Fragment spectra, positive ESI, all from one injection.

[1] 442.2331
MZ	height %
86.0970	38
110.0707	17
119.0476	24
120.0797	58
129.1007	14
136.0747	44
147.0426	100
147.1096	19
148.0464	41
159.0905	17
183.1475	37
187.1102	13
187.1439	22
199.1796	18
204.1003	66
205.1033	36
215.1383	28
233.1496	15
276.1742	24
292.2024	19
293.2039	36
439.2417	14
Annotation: Best ion formula, uncertain: C24H32N3O5+. RT = 194 s.
Peak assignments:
292.2024: C18H28O3+•
276.1742: C20H22N+ loss of C4H10N2O5
233.1496: C13H19N3O+•
215.1383: C10H19N2O3+
204.1003: C12H14NO2+
199.1796: C11H23N2O+
187.1439: C9H19N2O2+
187.1102: C13H15O+
183.1475: C10H19N2O+
159.0905: C10H11N2+
147.0426: C9H7O2+
136.0747: C8H10NO+
129.1007: C6H13N2O+
119.0476: C8H7O+
110.0707: C5H8N3+
Ranked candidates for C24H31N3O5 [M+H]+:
Tyr-Phe-Ile, CCC(C)C(NC(=O)C(Cc1ccccc1)NC(=O)C(N)Cc1ccc(O)cc1)C(=O)O: 9%
Tyr-Phe-Leu, CC(C)CC(NC(=O)C(Cc1ccccc1)NC(=O)C(N)Cc1ccc(O)cc1)C(=O)O: 7%
Leu-Tyr-Phe, CC(C)CC(N)C(=O)NC(Cc1ccc(O)cc1)C(=O)NC(Cc1ccccc1)C(=O)O: 6%
Phe-Ile-Tyr, CCC(C)C(NC(=O)C(N)Cc1ccccc1)C(=O)NC(Cc1ccc(O)cc1)C(=O)O: 6%
Phe-Leu-Tyr, CC(C)CC(NC(=O)C(N)Cc1ccccc1)C(=O)NC(Cc1ccc(O)cc1)C(=O)O: 6%
not listed: 66%

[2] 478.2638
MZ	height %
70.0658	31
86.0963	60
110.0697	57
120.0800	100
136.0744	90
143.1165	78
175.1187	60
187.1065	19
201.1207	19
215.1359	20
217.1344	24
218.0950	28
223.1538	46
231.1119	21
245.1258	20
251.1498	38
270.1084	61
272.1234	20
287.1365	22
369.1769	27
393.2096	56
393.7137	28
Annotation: C21H37N5NaO6+; most likely C21H37N5O6 as [M+Na]+. No structure assigned. Another ion of the same compound would help confirm this. RT = 187 s.
Peak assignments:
270.1084: C14H17NNaO3+
223.1538: C11H19N4O+
218.0950: C16H12N+
215.1359: C8H20N2NaO3+
187.1065: C8H15N2O3+
143.1165: C7H15N2O+
136.0744: C8H10NO+
86.0963: C5H12N+

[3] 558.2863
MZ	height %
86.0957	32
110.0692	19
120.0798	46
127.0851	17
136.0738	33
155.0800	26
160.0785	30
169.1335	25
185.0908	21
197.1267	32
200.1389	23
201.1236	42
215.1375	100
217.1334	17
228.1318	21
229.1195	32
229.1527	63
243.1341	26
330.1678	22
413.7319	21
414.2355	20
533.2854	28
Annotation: Low-mass fragments fit 86.0957 C5H12N+. Possible markers: 86.0957 (leucine or isoleucine immonium). Formula: undetermined. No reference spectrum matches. RT = 197 s

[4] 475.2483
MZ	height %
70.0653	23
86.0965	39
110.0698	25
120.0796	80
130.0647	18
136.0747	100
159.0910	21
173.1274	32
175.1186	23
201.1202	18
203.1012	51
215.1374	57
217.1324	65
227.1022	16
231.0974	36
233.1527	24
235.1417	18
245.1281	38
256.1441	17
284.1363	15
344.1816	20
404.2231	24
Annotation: Low-mass fragments fit 159.0910 C10H11N2+, 130.0647 C9H8N+, 110.0698 C5H8N3+, 86.0965 C5H12N+, 70.0653 C4H8N+. Possible markers: 159.0910 (tryptophan immonium), 130.0647 (indole methylene), 110.0698 (histidine immonium). Formula: undetermined. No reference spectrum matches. RT = 192 s

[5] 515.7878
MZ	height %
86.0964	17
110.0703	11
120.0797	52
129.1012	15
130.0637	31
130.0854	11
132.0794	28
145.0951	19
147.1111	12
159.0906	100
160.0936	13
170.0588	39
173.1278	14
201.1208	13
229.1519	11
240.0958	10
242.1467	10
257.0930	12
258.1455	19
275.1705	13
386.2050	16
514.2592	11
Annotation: Low-mass fragments fit 159.0906 C10H11N2+, 147.1111 C6H15N2O2+, 132.0794 C9H10N+, 130.0637 C9H8N+, 110.0703 C5H8N3+, 86.0964 C5H12N+. Possible markers: 159.0906 (tryptophan immonium), 130.0637 (indole methylene), 86.0964 (leucine or isoleucine immonium). Formula: undetermined. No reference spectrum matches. RT = 203 s

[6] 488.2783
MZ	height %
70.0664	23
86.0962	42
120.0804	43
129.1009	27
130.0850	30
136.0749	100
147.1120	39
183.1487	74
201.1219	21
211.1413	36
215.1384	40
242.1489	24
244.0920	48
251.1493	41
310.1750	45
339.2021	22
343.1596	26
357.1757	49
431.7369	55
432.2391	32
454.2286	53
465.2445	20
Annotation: Low-mass fragments fit 147.1120 C6H15N2O2+, 136.0749 C8H10NO+, 86.0962 C5H12N+. Possible markers: 136.0749 (tyrosine immonium), 86.0962 (leucine or isoleucine immonium). Formula: undetermined. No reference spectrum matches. RT = 195 s

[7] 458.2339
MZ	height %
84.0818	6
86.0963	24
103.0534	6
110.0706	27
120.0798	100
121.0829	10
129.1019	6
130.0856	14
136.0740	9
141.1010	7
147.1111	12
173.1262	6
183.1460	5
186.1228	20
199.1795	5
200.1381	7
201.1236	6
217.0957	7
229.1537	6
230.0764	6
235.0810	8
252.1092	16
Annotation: Low-mass fragments fit 147.1111 C6H15N2O2+, 130.0856 C6H12NO2+, 129.1019 C6H13N2O+, 103.0534 C8H7+, 86.0963 C5H12N+. Possible markers: 86.0963 (leucine or isoleucine immonium). Formula: undetermined. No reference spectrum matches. RT = 196 s

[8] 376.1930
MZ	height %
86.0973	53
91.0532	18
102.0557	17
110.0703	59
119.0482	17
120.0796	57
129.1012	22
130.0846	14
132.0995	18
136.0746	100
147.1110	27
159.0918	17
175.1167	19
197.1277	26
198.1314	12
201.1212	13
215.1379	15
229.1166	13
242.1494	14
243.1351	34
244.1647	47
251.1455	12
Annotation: Low-mass fragments fit 147.1110 C6H15N2O2+, 110.0703 C5H8N3+, 91.0532 C7H7+. Possible markers: 110.0703 (histidine immonium), 91.0532 (benzyl or tropylium). Formula: undetermined. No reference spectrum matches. RT = 187 s

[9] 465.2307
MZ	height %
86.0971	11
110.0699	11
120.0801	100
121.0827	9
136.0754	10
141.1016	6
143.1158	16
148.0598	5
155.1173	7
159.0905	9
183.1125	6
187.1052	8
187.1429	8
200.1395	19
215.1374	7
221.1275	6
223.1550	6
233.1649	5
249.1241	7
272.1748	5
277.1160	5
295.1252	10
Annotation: Low-mass fragments fit 159.0905 C10H11N2+, 155.1173 C8H15N2O+, 141.1016 C7H13N2O+, 136.0754 C8H10NO+, 110.0699 C5H8N3+. Formula: undetermined. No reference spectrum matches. RT = 195 s

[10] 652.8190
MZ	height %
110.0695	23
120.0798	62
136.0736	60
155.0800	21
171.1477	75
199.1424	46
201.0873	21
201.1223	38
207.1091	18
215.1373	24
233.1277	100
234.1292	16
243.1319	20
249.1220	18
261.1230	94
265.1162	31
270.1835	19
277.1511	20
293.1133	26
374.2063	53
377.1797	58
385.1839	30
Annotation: Formula: undetermined. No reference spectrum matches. RT = 190 s

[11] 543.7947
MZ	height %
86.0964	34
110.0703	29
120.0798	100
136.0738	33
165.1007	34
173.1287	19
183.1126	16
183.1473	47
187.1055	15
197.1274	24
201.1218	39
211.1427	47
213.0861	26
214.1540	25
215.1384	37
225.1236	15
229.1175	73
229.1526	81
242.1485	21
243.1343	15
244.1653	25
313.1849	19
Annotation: Low-mass fragments fit 110.0703 C5H8N3+, 86.0964 C5H12N+. Possible markers: 110.0703 (histidine immonium), 86.0964 (leucine or isoleucine immonium). Formula: undetermined. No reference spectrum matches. RT = 193 s

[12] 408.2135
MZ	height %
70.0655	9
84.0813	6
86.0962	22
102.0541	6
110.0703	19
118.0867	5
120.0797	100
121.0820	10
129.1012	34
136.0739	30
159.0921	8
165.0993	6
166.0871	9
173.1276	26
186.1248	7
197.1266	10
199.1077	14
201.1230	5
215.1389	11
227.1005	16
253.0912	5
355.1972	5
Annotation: C20H30N3O6+; most likely C20H29N3O6 as [M+H]+. No structure assigned. RT = 199 s.
Peak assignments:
227.1005: C10H15N2O4+ loss of C10H15NO2
201.1230: C9H17N2O3+
197.1266: C10H17N2O2+
173.1276: C8H17N2O2+
136.0739: C8H10NO+
129.1012: C6H13N2O+
110.0703: C5H8N3+
102.0541: C4H8NO2+
86.0962: C5H12N+
70.0655: C4H8N+

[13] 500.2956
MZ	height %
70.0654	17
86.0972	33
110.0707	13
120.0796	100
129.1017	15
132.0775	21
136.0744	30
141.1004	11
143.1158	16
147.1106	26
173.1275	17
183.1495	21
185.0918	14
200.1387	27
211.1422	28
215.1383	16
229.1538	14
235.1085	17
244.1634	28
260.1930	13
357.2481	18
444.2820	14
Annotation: Low-mass fragments fit 129.1017 C6H13N2O+, 70.0654 C4H8N+. Possible markers: 70.0654 (proline immonium). Formula: undetermined. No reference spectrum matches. RT = 202 s

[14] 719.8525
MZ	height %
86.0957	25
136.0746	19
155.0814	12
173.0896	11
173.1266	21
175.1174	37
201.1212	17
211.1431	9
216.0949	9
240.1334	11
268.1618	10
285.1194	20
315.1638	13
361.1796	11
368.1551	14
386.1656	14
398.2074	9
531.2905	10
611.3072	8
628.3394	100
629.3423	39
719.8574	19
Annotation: Low-mass fragments fit 86.0957 C5H12N+. Possible markers: 86.0957 (leucine or isoleucine immonium). Formula: undetermined. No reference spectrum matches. RT = 193 s

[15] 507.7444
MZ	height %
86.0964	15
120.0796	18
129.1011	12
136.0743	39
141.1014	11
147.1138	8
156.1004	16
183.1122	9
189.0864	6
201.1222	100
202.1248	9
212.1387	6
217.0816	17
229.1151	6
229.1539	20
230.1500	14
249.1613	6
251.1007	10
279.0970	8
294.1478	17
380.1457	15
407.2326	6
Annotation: Low-mass fragments fit 141.1014 C7H13N2O+, 86.0964 C5H12N+. Possible markers: 86.0964 (leucine or isoleucine immonium). Formula: undetermined. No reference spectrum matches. RT = 199 s

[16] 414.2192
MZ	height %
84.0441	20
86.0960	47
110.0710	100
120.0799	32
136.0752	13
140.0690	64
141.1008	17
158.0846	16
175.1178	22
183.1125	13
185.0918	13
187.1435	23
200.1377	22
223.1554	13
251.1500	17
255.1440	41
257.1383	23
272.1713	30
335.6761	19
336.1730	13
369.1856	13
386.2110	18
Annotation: Low-mass fragments fit 136.0752 C8H10NO+, 86.0960 C5H12N+, 84.0441 C4H6NO+. Possible markers: 86.0960 (leucine or isoleucine immonium), 84.0441 (glutamate or glutamine fragment). Formula: undetermined. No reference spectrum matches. RT = 198 s

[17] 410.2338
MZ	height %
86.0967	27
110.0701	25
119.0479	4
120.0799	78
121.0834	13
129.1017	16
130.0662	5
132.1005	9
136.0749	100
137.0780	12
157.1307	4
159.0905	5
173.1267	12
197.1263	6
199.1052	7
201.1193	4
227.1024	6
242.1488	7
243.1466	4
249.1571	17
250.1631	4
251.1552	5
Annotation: Low-mass fragments fit 159.0905 C10H11N2+, 136.0749 C8H10NO+, 129.1017 C6H13N2O+, 110.0701 C5H8N3+, 86.0967 C5H12N+. Possible markers: 136.0749 (tyrosine immonium), 110.0701 (histidine immonium), 86.0967 (leucine or isoleucine immonium). Formula: undetermined. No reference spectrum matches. RT = 200 s

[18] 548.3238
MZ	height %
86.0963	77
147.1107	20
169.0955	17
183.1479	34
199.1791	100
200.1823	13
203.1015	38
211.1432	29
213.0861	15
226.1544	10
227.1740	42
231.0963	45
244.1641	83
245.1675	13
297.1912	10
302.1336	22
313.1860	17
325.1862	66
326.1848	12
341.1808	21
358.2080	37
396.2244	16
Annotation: Best ion formula, uncertain: C27H50NO8S+. The call may need more than this one scan. RT = 191 s

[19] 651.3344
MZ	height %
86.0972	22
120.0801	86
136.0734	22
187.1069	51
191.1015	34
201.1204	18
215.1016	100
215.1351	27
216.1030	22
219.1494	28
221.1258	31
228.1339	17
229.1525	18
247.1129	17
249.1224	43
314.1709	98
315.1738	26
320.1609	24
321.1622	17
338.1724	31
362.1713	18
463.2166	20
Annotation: Formula: undetermined. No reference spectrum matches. RT = 200 s

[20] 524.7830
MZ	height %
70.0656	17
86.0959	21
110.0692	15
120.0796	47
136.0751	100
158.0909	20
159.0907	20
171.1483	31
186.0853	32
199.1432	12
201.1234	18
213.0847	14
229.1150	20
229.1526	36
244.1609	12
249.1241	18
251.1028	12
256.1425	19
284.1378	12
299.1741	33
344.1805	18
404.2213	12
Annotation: Low-mass fragments fit 171.1483 C9H19N2O+, 159.0907 C10H11N2+, 158.0909 C6H12N3O2+, 136.0751 C8H10NO+, 86.0959 C5H12N+. Possible markers: 159.0907 (tryptophan immonium), 136.0751 (tyrosine immonium), 86.0959 (leucine or isoleucine immonium). Formula: undetermined. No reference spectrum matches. RT = 202 s

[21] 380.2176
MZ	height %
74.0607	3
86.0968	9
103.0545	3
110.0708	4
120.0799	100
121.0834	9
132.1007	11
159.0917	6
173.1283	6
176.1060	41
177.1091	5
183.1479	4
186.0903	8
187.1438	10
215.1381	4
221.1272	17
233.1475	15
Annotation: Tentatively Phe-Leu-Thr, CC(C)CC(NC(=O)C(N)Cc1ccccc1)C(=O)NC(C(=O)O)C(C)O or a related isomer (C19H29N3O5, [M+H]+). RT = 203 s.
Peak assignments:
233.1475: C10H21N2O4+ loss of C9H9NO
221.1272: C12H17N2O2+ loss of C7H13NO3
215.1381: C10H19N2O3+ loss of C9H11NO2
187.1438: C9H19N2O2+ loss of C10H11NO3
186.0903: C12H12NO+ loss of C7H18N2O4
176.1060: C11H14NO+
173.1283: C8H17N2O2+
132.1007: C6H14NO2+
110.0708: C5H8N3+
86.0968: C5H12N+

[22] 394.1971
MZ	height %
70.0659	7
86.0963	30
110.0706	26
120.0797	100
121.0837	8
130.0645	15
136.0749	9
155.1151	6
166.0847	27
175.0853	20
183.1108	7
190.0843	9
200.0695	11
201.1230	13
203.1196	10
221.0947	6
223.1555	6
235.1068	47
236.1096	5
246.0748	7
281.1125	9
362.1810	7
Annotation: C19H28N3O6+; most likely C19H27N3O6 as [M+H]+. No structure assigned. Likely class: Polypeptides. RT = 194 s.
Peak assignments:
281.1125: C13H17N2O5+ loss of C6H11NO
246.0748: C13H12NO4+ loss of C6H16N2O2
235.1068: C12H15N2O3+ loss of C7H13NO3
221.0947: C16H13O+ loss of C3H15N3O5
201.1230: C9H17N2O3+ loss of C10H11NO3
200.0695: C12H10NO2+ loss of C7H18N2O4
190.0843: C11H12NO2+
183.1108: C9H15N2O2+
175.0853: C10H11N2O+
166.0847: C9H12NO2+
136.0749: C8H10NO+
130.0645: C9H8N+
110.0706: C5H8N3+
86.0963: C5H12N+
Ranked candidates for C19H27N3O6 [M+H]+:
Asp-Phe-Ile, CCC(C)C(NC(=O)C(Cc1ccccc1)NC(=O)C(N)CC(=O)O)C(=O)O: 7%
Asp-Phe-Leu, CC(C)CC(NC(=O)C(Cc1ccccc1)NC(=O)C(N)CC(=O)O)C(=O)O: 3%
not listed: 90%

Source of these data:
Source: Mus musculus
MS platform: impact
Method: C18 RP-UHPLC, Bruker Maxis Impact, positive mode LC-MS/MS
